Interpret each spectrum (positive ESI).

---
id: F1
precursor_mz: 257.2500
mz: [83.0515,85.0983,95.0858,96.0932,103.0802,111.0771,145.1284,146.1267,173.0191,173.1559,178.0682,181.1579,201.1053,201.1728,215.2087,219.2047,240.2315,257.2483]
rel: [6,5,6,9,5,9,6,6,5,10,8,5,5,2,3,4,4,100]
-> The ion is C16H33O2+. A better scan would help confirm this. Observed at 10.4 min.

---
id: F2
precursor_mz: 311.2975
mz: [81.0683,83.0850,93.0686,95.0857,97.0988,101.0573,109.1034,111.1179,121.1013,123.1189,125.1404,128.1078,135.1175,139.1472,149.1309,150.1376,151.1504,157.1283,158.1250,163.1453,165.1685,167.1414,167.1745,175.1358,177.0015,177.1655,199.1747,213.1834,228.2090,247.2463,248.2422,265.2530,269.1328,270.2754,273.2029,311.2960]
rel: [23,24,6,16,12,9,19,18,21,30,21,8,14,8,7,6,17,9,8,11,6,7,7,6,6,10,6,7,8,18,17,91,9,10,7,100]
assignment: ["C6H9+","C6H11+","C7H9+","C7H11+",null,null,null,"C8H15+","C9H13+",null,null,null,"C10H15+","C10H19+","C11H17+",null,null,null,null,null,null,"C11H19O+",null,null,null,null,null,"C13H25O2+ (loss of C7H14)",null,null,null,"C18H33O+ (loss of C2H6O)",null,null,null,"precursor"]
-> C20H39O2+; most likely C20H38O2 as [M+H]+. No structure assigned. Observed at 10.4 min.

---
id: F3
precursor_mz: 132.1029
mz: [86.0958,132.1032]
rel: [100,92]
assignment: ["C5H12N+ (loss of CH2O2)","precursor"]
-> Tentatively Leucine, CC(C)CC(N)C(=O)O or a related isomer (C6H13NO2, [M+H]+). Observed at 10.4 min.
Structure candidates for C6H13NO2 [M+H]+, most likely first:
- Leucine, CC(C)CC(N)C(=O)O, p=60%
- Isoleucine, CCC(C)C(N)C(=O)O, p=9%
- none of these, p=31%

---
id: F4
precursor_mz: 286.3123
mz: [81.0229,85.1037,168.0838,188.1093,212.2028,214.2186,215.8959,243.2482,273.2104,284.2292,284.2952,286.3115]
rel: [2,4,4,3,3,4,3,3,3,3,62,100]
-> The ion is C18H40NO+. A better scan would help confirm this. Observed at 10.4 min.

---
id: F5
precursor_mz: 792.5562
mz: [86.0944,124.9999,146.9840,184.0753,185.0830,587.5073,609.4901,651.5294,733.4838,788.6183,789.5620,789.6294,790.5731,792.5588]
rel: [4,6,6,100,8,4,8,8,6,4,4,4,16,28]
assignment: [null,null,"C4H4O4P+",null,null,"C38H67O4+",null,"C41H72NaO4+","C40H71NaO8P+ (loss of C3H9N)",null,null,null,null,"precursor"]
-> Tentative composition C43H80NNaO8P+. Another ion of the same compound would help confirm this. Observed at 10.4 min.

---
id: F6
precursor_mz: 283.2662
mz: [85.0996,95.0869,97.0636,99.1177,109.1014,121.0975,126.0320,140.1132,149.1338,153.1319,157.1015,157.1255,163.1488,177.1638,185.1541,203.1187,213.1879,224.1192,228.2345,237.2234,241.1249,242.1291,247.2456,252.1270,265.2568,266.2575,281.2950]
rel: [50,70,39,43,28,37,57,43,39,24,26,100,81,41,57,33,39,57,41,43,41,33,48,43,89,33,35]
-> The ion is C18H35O2+. A better scan would help confirm this. Some main peaks are unassigned, so the spectrum may be mixed. Observed at 10.5 min.

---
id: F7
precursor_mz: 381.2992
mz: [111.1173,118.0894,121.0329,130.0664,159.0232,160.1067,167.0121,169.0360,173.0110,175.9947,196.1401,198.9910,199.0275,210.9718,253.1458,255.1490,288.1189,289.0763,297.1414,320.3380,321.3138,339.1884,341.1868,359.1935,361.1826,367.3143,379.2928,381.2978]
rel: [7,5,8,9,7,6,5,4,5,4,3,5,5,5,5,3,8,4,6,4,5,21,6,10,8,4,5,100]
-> Tentative composition C21H42NaO4+. A better scan would help confirm this. Observed at 10.5 min.

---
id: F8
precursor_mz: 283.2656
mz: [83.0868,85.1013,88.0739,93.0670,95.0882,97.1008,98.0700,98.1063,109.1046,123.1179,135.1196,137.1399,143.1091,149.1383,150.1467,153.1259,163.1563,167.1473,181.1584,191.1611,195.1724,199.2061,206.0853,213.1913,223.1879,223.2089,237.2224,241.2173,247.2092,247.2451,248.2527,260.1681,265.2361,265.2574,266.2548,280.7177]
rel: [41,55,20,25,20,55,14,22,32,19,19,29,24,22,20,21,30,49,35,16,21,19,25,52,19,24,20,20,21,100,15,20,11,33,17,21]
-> Tentative composition C18H35O2+. Some main peaks are unassigned, so the spectrum may be mixed. Observed at 10.5 min.

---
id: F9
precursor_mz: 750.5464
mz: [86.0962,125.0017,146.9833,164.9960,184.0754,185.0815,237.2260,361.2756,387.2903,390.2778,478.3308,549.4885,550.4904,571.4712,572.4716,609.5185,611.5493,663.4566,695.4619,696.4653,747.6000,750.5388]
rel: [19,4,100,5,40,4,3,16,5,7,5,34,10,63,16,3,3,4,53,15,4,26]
assignment: ["C5H12N+",null,"C4H4O4P+","C4H6O5P+","C12H10NO+",null,null,"C23H37O3+","C25H39O3+",null,"C24H49NO6P+","C35H65O4+",null,"C37H63O4+",null,null,null,null,null,null,null,"precursor"]
-> Tentative composition C43H77NO7P+. A better scan would help confirm this. Observed at 10.5 min.

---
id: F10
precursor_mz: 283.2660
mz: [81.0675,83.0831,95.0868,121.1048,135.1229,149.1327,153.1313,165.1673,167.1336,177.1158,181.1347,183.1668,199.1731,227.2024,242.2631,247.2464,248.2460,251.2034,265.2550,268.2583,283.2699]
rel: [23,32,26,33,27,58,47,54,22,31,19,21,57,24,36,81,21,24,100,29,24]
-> The ion is C18H35O2+. A better scan would help confirm this. Some main peaks are unassigned, so the spectrum may be mixed. Observed at 10.5 min.

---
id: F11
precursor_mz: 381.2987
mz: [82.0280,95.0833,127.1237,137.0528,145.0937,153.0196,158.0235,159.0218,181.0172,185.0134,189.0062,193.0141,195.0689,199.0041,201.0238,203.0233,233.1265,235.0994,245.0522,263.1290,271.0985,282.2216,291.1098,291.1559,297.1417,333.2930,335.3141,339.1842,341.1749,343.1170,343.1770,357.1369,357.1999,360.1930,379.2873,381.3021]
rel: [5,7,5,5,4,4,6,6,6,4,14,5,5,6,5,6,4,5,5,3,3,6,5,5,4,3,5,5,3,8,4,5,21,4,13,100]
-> Neutral losses: CH4S to 333.2930. By mass alone: 127.1237 C7H15N2+. Observed at 10.5 min.

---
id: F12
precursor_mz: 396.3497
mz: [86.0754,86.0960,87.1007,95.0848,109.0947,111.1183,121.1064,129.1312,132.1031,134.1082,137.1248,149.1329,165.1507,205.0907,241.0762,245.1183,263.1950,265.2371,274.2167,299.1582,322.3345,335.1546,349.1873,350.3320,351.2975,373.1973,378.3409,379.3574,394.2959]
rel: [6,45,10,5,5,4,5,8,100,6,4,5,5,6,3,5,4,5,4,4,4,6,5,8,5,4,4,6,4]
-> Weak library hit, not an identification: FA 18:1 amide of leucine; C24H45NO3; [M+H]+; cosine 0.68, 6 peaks. Tentative formulas, best first: C24H46NO3+ 0.77. Top candidate: [M+H]+ of C24H45NO3. Assuming C24H46NO3+: main product ions: 149.1329 C11H17+, 132.1031 C6H14NO2+, 95.0848 C7H11+, 86.0960 C5H12N+. Observed at 10.5 min.

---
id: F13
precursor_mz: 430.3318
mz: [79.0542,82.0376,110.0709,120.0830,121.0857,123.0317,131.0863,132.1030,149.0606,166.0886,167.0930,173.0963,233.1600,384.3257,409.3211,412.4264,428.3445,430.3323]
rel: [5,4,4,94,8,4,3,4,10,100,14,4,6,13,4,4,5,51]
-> The ion is C27H44NO3+. A better scan would help confirm this. Some main peaks are unassigned, so the spectrum may be mixed. Observed at 10.5 min.

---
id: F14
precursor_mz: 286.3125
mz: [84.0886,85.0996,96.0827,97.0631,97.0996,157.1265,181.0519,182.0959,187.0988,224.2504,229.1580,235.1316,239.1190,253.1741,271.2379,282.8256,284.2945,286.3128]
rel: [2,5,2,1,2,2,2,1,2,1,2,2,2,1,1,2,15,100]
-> Tentative composition C18H40NO+. A better scan would help confirm this. Observed at 10.5 min.

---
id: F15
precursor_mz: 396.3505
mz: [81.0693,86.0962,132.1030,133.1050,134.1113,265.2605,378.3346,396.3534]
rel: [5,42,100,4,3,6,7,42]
assignment: ["C6H9+","C5H12N+","C6H14NO2+",null,null,null,"C24H44NO2+ (loss of H2O)",null]
-> C24H46NO3+; most likely C24H45NO3 as [M+H]+. No structure assigned. Likely class: Carboxylic acids and derivatives. Observed at 10.5 min.

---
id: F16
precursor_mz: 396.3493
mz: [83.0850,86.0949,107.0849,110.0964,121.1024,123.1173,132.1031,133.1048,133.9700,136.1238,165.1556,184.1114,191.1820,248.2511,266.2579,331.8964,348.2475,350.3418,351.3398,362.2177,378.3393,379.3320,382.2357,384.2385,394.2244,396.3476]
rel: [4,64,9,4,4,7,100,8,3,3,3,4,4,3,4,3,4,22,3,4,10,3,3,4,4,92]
assignment: ["C6H11+","C5H12N+","C8H11+","C7H12N+","C9H13+","C9H15+","C6H14NO2+",null,null,null,null,null,null,null,null,null,null,"C23H44NO+ (loss of CH2O2)",null,null,"C24H44NO2+ (loss of H2O)",null,null,null,null,"precursor"]
-> C24H46NO3+; most likely C24H45NO3 as [M+H]+. No structure assigned. Likely class: Carboxylic acids and derivatives. Observed at 10.6 min.

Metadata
Organism or sample type: Mus musculus
Acquired on: maXis
Method: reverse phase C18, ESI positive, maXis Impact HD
Time: 11 months
Health: NASH, HCC, CD8KO
Antibiotics: none
Material: feces
Treatment: high-fat diet
Extract: ethanol-water (9:1)
Strain: C57Bl/6
Genotype: Cd8a knockout
Project: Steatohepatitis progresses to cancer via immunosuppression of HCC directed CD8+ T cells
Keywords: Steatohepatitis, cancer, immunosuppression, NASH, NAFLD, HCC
